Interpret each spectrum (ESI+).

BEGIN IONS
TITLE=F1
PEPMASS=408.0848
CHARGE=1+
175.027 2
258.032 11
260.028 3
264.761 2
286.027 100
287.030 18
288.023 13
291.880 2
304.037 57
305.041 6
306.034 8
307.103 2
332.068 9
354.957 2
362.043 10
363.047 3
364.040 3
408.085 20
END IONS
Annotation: [M+H]+ of C19H18ClNO7; best candidate, uncertain: CCOC(=O)c1c(COCC(=O)O)nc(C)c(C(=O)O)c1-c1ccccc1Cl. Class: Benzene and substituted derivatives. Retention 196 s.
Candidates for C19H18ClNO7 [M+H]+, with the chance of each: CCOC(=O)c1c(COCC(=O)O)nc(C)c(C(=O)O)c1-c1ccccc1Cl (68%); CCOC(=O)c1c(C)nc(CO)c(C(=O)OCC(=O)O)c1-c1ccccc1Cl (in silico) (3%); something else (29%)
Peak assignments: m/z 408.085 C19H19ClNO7+ precursor; m/z 362.043 C17H13ClNO6+ loss of C2H6O; m/z 332.068 C17H15ClNO4+ loss of C2H4O3; m/z 304.037 C15H11ClNO4+; m/z 286.027 C15H9ClNO3+; m/z 258.032 C14H9ClNO2+

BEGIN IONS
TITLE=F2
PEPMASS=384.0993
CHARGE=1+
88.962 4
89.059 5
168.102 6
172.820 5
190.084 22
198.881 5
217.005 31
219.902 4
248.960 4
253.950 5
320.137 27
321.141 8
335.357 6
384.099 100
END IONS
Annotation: [M+Na]+ of C17H19N3O4S, probably Omeprazole sulfone, COc1ccc2nc(S(=O)(=O)Cc3ncc(C)c(OC)c3C)[nH]c2c1. Class: Benzimidazoles. Retention 196 s.
Candidates for C17H19N3O4S [M+Na]+, with the chance of each: Omeprazole sulfone, COc1ccc2nc(S(=O)(=O)Cc3ncc(C)c(OC)c3C)[nH]c2c1 (84%); something else (16%)
Peak assignments: m/z 384.099 C17H19N3NaO4S+ precursor; m/z 320.137 C17H19N3NaO2+ loss of O2S; m/z 217.005 C8H6N2NaO2S+; m/z 190.084 C9H13NNaO2+; m/z 168.102 C9H14NO2+

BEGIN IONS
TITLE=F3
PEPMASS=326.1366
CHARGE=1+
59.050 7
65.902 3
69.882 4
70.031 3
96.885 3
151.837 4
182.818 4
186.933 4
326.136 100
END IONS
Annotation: Ion formula probably C17H21NNaO4+. Retention 187 s.
